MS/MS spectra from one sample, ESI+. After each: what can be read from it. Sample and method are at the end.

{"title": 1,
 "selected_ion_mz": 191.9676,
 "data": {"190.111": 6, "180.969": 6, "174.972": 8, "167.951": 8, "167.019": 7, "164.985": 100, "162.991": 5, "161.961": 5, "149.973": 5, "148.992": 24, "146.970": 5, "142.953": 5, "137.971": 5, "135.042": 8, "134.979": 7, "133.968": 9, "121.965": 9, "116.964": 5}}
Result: Likely inorganic or metal-containing ion. This scan alone may not settle the call. Confidence 0.75. Elutes at 900 s.

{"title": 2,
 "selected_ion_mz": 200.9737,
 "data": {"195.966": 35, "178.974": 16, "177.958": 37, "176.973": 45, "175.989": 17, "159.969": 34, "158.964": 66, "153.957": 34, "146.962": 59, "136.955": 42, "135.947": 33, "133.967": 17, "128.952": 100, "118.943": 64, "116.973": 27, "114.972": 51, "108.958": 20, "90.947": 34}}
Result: Likely inorganic or metal-containing ion. This scan alone may not settle the call. Confidence 0.77. Elutes at 897 s.

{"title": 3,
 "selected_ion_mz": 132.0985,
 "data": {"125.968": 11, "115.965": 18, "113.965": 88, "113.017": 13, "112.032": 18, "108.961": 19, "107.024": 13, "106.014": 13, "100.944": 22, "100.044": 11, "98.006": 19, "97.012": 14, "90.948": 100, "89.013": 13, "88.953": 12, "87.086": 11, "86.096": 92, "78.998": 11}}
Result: Unknown. Elutes at 900 s.

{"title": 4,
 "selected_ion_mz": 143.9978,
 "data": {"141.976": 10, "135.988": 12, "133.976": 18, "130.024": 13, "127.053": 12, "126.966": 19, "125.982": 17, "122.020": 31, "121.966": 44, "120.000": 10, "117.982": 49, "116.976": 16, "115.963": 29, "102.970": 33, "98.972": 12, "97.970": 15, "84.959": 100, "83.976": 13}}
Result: Likely inorganic or metal-containing ion. Confidence 0.80. Elutes at 888 s.

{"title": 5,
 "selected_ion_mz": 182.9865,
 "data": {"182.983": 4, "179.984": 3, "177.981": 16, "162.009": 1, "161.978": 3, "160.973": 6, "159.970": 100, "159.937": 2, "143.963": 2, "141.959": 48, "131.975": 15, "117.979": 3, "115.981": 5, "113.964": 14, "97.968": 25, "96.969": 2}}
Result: Likely inorganic or metal-containing ion. Confidence 0.80. Elutes at 892 s.

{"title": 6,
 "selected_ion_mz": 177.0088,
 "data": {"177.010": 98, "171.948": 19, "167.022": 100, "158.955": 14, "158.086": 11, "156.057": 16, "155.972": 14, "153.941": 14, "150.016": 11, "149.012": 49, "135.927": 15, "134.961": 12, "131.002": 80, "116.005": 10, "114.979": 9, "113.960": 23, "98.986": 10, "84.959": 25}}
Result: Likely metal adduct ion. This scan alone may not settle the call. Confidence 0.95. Elutes at 890 s.

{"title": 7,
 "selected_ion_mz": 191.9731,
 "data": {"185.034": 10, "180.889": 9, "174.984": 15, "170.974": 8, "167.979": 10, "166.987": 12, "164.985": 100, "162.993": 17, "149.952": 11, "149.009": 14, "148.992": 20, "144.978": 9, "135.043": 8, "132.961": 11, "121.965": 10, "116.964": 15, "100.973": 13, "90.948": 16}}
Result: Likely inorganic or metal-containing ion. This scan alone may not settle the call. Confidence 0.78. Elutes at 901 s.

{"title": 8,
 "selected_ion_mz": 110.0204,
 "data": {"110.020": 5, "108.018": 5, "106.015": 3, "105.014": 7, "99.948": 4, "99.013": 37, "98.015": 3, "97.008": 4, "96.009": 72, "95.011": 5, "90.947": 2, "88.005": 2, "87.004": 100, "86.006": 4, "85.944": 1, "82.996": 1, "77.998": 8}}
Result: Reads as magnesium adduct ion (MgC2H7O2Na+). This scan alone may not settle the call. Confidence 0.80. Elutes at 893 s.

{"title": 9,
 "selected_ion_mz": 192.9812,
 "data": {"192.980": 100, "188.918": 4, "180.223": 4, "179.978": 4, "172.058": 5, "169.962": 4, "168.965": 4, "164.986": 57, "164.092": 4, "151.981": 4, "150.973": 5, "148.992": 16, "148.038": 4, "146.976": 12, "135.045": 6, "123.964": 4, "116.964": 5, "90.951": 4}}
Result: Likely inorganic or metal-containing ion. This scan alone may not settle the call. Confidence 0.78. Elutes at 896 s.

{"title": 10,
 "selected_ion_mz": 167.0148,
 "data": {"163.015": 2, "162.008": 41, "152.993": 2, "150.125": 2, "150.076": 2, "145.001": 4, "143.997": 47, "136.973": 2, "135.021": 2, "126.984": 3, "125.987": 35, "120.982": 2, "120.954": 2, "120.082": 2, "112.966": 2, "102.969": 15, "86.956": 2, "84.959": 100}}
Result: Reads as manganese adduct ion (MnC6H10NO+). Confidence 0.63. Elutes at 890 s.

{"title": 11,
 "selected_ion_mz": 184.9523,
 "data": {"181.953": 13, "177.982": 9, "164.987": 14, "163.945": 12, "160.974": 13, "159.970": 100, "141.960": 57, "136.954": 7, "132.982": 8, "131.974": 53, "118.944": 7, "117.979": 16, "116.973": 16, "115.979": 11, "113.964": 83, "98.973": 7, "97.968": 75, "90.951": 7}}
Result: Likely inorganic or metal-containing ion. Confidence 0.80. Elutes at 902 s.

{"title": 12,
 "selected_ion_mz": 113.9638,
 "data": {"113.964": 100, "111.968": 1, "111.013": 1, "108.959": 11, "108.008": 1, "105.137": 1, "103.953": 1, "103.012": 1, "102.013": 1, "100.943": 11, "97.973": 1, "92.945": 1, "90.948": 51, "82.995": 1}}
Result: Reads as iron adduct ion (FeC2H4NO+). Confidence 0.96. Elutes at 895 s.

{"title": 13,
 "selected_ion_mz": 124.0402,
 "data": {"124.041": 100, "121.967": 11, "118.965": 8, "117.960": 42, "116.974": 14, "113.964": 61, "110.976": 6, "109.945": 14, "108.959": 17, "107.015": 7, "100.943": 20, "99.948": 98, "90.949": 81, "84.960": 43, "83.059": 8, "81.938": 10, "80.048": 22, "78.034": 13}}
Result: Likely inorganic or metal-containing ion. Confidence 0.80. Elutes at 897 s.

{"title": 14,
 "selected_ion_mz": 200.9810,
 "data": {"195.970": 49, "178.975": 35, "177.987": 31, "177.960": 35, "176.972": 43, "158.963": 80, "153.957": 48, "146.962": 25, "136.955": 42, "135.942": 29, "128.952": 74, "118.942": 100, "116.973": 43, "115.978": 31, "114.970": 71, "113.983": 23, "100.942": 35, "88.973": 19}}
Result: Likely inorganic or metal-containing ion. This scan alone may not settle the call. Confidence 0.78. Elutes at 902 s.

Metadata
Mass spectrometer: maXis
Study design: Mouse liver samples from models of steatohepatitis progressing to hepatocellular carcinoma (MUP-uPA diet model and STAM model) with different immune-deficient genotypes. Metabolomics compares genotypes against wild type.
Run type: blank
Dataset: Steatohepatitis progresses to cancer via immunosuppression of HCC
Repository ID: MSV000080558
